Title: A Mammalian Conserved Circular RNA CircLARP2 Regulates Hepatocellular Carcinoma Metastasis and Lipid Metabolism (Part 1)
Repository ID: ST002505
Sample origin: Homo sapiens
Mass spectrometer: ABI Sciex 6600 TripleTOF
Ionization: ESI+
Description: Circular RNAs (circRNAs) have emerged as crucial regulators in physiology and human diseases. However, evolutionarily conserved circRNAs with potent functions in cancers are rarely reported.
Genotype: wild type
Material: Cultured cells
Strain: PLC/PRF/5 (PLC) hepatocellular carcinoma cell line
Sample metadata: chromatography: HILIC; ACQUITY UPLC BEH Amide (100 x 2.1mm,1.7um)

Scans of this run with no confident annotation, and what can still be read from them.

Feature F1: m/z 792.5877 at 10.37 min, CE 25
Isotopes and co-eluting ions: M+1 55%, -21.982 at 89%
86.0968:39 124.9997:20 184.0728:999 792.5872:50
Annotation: Likely formula C46H82NO7P ([M+H]+, ion C46H83NO7P+). Class: Glycerophospholipids. Confidence 0.89.
Peak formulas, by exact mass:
- 184.0728: C5H15NO4P+
- 792.5872: C46H83NO7P+ (precursor)

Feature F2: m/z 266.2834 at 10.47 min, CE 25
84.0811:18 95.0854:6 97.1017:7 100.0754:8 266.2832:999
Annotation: Likely formula C18H35N ([M+H]+, ion C18H36N+). Confidence 0.77.
Peak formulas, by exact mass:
- 84.0811: C5H10N+ (loss of C13H26)
- 95.0854: C7H11+ (loss of C11H25N)
- 97.1017: C7H13+ (loss of C11H23N)
- 266.2832: C18H36N+ (precursor)
Structure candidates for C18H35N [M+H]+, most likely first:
- Stearonitrile, CCCCCCCCCCCCCCCCCC#N: 33%
- octadeca-9,12-dien-1-amine, CCCCCC=CCC=CCCCCCCCCN: 5%
- CC(C)CCCC(C)C1CCC2NCCCCC21C: 4%
- other: 58%

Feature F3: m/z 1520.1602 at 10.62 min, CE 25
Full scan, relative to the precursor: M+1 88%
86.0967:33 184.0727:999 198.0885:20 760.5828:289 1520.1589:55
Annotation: Likely the lipid PC 34:1 (C42H82NO8P, [2M+H]+). This ion alone may not settle the call. Confidence 0.87.
Peak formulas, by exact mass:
- 184.0727: C5H15NO4P+
- 1520.1589: C84H165N2O16P2+ (precursor)

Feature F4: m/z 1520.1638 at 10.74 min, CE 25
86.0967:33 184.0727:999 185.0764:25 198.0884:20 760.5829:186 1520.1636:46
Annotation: A weak lead: PC 34:1, C42H82NO8P, [2M+H]+. This ion alone may not settle the call. Confidence 0.66.
Peak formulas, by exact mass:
- 184.0727: C5H15NO4P+
- 1520.1636: C84H165N2O16P2+ (precursor)

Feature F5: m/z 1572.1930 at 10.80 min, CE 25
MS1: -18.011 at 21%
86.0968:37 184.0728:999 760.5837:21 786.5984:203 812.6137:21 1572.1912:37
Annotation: A weak lead: PC 36:2, C44H84NO8P, [2M+H]+. This ion alone may not settle the call. Confidence 0.51.
Peak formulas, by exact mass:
- 184.0728: C5H15NO4P+
- 1572.1912: C88H169N2O16P2+ (precursor)

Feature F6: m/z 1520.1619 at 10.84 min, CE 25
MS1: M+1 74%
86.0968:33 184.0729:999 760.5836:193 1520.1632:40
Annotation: Likely the lipid PC 34:1 (C42H82NO8P, [2M+H]+). This ion alone may not settle the call. Confidence 0.83.
Peak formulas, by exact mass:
- 184.0729: C5H15NO4P+
- 1520.1632: C84H165N2O16P2+ (precursor)

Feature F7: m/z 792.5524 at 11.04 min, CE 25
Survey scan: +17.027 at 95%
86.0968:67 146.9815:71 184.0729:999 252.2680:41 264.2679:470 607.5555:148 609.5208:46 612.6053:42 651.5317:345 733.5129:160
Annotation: Best ion formula, uncertain: C45H79NO8P+. This spectrum alone may not be enough to confirm it. Confidence 0.72.
Peak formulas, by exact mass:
- 86.0968: C5H12N+
- 184.0729: C5H15NO4P+
- 252.2680: C17H34N+
- 264.2679: C18H34N+

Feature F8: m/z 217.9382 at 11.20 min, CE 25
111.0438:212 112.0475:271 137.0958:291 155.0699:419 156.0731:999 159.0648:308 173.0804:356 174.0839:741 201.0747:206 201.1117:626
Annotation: Unassigned.

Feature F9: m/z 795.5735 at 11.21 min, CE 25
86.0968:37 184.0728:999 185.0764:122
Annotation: Best ion formula, uncertain: C45H81NO8P+.

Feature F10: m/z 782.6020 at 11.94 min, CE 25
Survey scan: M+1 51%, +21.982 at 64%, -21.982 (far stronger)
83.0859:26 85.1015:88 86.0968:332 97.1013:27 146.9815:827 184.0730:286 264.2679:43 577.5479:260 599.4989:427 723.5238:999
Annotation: Best ion formula, uncertain: C43H86NNaO7P+. Class: Glycerophospholipids. Confidence 0.76.
Peak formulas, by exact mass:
- 85.1015: C6H13+
- 86.0968: C5H12N+
- 146.9815: C2H5NaO4P+
- 264.2679: C18H34N+

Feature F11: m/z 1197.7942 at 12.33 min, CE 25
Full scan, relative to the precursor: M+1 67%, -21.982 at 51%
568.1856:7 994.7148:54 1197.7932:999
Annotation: [M+Na]+ of C62H114N2O18; a weak lead is CCCCCCCCC=CCCCCCCCCCCCCCC(=O)NC(COC1OC(CO)C(OC2OC(CO)C(O)C(OC3OC(CO)C(O)C(O)C3NC(C)=O)C2O)C(O)C1O)C(O)C=CCCCCCCCCCCCCC or something close to it. Confidence 0.52.
Peak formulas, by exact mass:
- 994.7148: C54H101NNaO13+
- 1197.7932: C62H114N2NaO18+ (precursor)

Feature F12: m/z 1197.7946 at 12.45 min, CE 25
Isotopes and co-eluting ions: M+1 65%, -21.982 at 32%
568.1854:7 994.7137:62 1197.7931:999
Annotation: [M+Na]+ of C62H114N2O18; a weak lead is CCCCCCCCC=CCCCCCCCCCCCCCC(=O)NC(COC1OC(CO)C(OC2OC(CO)C(O)C(OC3OC(CO)C(O)C(O)C3NC(C)=O)C2O)C(O)C1O)C(O)C=CCCCCCCCCCCCCC or something close to it. Confidence 0.52.

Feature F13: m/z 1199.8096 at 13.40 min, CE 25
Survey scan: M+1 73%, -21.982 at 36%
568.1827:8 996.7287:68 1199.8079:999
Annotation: [M+Na]+ of C62H116N2O18; a weak lead is CCCCCCCCCCCCCC=CC(O)C(COC1OC(CO)C(OC2OC(CO)C(O)C(OC3OC(CO)C(O)C(O)C3NC(C)=O)C2O)C(O)C1O)NC(=O)CCCCCCCCCCCCCCCCCCCCCCC or something close to it. Confidence 0.51.
Peak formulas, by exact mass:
- 996.7287: C60H100O11+•
- 1199.8079: C62H116N2NaO18+ (precursor)

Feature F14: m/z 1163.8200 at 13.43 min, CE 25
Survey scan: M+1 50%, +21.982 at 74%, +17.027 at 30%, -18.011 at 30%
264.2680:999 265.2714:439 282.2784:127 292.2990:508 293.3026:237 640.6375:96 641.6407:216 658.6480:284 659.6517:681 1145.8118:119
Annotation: [M+H]+ of C62H115NO18; a weak lead is CCCCCC=CCCC=CC(O)C(COC1OC(CO)C(OC2OC(CO)C(OC3OC(CO)C(O)C(O)C3O)C(O)C2O)C(O)C1O)NC(=O)CCCCCCCCCCCCCCCCCCCCCCCCCCCCC or something close to it. Class: Sphingolipids. What was isolated is the M+1 isotope of that ion. Confidence 0.52.

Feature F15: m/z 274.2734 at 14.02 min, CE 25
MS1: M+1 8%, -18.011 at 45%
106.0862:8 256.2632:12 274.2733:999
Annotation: The ion is C16H36NO2+. This scan alone may not settle the call. Confidence 0.97.
Peak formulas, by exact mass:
- 106.0862: C4H12NO2+ (loss of C12H24)
- 256.2632: C16H34NO+ (loss of H2O)
- 274.2733: C16H36NO2+ (precursor)
Structure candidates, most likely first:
- Palmitic acid, CCCCCCCCCCCCCCCC(=O)O as [M+NH4]+: 12%
- Lauryldiethanolamine, CCCCCCCCCCCCN(CCO)CCO as [M+H]+: 5%
- other: 83%
